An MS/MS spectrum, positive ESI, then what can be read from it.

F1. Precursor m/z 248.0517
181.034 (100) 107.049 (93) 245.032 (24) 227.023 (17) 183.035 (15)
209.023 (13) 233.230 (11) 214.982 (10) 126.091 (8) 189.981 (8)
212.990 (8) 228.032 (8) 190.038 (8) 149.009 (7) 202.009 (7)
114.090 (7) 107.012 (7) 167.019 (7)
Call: Candidate ion formulas, none certain: C7H10N3O7+, score 0.11. tR 88 s.

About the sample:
Organism or sample type: Homo sapiens
Instrument: impact
Time: day 2
Method: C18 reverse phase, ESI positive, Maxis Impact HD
Material: feces
Clinical group: healthy
Extract: ethanol-water (9:1)
Data set: Malawi Legume Study
Accession: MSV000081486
